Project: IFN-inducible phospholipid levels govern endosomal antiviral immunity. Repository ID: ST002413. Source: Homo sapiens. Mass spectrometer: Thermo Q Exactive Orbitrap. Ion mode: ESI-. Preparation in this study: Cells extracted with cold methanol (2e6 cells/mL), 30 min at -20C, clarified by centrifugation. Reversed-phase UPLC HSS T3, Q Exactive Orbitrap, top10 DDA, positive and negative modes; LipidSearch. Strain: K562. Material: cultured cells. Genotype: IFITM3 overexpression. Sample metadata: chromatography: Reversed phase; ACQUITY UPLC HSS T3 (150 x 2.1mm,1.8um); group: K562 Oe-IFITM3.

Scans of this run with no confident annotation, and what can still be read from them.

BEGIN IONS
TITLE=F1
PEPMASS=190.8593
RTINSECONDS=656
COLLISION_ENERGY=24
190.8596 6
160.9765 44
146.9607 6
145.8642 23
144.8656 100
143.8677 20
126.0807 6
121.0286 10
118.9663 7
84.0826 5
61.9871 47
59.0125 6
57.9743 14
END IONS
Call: Reads as inorganic or metal-containing ion. Confidence 0.80.

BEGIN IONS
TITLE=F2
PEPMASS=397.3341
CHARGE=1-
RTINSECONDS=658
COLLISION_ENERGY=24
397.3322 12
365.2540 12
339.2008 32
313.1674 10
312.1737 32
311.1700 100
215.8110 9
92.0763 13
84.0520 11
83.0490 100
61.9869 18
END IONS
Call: Tentative composition C24H45O4-. Much of the strong signal is not assigned to this ion.

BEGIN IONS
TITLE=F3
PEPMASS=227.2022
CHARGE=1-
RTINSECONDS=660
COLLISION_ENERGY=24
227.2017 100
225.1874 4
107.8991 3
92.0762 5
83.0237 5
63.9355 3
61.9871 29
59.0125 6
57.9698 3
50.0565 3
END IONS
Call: Tentative composition C14H27O2-. May be an in-source fragment.

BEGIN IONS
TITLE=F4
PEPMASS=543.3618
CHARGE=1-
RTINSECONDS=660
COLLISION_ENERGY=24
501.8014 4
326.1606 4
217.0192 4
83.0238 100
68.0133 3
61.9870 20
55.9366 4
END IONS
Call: Tentative formulas, best first: C28H51N2O8- (score 0.09, explains 84%).

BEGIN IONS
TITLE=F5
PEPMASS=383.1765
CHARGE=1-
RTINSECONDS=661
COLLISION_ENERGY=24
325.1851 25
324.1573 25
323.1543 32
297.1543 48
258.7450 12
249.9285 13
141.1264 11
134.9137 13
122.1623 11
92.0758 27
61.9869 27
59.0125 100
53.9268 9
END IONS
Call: Losses from the precursor: C2H4O2 to 323.1543.

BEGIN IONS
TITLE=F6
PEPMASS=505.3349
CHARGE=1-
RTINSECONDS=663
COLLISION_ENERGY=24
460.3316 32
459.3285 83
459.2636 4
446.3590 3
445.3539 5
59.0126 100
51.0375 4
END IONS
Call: Losses from the precursor: CH2O2 to 459.3285.

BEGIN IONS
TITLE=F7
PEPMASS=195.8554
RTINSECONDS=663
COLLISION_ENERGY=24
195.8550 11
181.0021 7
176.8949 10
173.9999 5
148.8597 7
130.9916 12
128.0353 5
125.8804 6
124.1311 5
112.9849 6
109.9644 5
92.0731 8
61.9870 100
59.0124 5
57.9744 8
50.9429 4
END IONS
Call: Reads as inorganic or metal-containing ion. Confidence 0.80.

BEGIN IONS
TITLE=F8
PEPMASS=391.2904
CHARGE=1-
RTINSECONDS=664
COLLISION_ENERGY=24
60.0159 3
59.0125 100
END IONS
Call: Tentative formulas, best first: C21H43O4S- (score 0.25, explains 60%).
